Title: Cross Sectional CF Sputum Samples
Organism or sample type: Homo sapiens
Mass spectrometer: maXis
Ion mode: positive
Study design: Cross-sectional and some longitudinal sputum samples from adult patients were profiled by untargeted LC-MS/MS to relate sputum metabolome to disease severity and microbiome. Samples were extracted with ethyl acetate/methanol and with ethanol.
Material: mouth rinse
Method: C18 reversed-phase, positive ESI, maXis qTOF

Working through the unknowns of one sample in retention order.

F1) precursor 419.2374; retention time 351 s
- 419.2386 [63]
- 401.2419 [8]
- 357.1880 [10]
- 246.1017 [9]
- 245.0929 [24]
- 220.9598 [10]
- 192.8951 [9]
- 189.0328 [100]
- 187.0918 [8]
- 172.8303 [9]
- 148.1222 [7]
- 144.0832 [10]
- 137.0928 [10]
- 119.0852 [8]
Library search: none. No confident formula. Low-mass fragments fit 119.0852 C9H11+.

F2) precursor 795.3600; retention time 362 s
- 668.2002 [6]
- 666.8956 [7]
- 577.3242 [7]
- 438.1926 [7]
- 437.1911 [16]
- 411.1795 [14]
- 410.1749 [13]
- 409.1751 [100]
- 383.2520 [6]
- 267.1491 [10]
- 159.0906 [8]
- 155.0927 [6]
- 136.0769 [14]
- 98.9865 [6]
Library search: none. No confident formula.

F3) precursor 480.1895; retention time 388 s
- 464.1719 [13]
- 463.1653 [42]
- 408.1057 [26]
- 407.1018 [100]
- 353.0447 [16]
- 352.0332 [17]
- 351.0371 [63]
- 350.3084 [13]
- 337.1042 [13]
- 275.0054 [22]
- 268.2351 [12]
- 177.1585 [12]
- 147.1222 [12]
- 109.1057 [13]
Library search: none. Candidate ion formulas, none certain: C27H27N3NaO4+ 0.12. Losses from the precursor: NH3 to 463.1653.

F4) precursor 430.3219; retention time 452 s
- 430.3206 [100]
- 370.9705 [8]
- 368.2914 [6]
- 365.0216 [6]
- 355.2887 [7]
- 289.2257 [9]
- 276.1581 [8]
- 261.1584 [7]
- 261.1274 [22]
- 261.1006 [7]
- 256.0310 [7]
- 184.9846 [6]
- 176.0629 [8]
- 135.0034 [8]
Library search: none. No confident formula. Losses from the precursor: C2H5NO2 to 355.2887.

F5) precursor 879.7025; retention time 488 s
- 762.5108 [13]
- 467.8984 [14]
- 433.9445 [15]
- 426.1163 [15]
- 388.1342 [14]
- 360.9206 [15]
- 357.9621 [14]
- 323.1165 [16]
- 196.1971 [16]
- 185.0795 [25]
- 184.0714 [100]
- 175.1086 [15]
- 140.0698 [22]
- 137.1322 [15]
Best ion formula, uncertain: C52H97NO7P+. The selected precursor is its M+1 isotope peak.

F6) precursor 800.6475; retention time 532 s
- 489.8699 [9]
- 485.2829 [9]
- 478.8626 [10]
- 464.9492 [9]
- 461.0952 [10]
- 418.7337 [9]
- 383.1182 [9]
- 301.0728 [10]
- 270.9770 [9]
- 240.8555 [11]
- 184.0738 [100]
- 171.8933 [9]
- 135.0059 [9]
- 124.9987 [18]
Tentatively the lipid PC O-38:2 (C46H90NO7P, [M+H]+). A better scan would help confirm this. Confidence 0.63.
Peaks: 184.0738 C5H15NO4P+; 124.9987 C2H6O4P+

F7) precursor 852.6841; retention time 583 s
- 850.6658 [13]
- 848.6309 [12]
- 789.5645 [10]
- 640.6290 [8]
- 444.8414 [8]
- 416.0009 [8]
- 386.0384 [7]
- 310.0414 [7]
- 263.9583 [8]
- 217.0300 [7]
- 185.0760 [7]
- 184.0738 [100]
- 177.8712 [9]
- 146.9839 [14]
Likely the lipid PC O-42:4 (C50H94NO7P, [M+H]+). Confidence 0.74.
Peaks: 184.0738 C5H15NO4P+; 146.9839 C4H4O4P+

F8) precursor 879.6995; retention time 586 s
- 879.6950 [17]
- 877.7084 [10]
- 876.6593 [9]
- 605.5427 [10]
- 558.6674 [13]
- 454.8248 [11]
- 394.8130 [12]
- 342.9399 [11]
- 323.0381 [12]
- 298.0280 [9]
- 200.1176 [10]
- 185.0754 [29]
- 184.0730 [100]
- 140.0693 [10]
Tentatively the lipid PC O-44:5 (C52H96NO7P, [M+H]+). The selected precursor is its M+1 isotope peak. Confidence 0.53.

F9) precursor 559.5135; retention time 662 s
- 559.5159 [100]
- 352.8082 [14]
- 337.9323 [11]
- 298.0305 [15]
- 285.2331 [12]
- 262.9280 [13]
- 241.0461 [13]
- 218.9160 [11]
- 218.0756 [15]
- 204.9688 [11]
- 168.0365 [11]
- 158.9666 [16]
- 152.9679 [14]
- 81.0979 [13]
Best ion formula, uncertain: C34H68N2NaO2+. This ion alone may not settle the call. Some main peaks are unassigned, so the spectrum may be mixed.

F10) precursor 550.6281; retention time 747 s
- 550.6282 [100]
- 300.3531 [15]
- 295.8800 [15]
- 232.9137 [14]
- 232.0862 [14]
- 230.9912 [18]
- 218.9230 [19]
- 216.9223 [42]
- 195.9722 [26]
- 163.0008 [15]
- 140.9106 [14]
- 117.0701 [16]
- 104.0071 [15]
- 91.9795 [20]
Best ion formula, uncertain: C38H80N+. Some main peaks are unassigned, so the spectrum may be mixed.
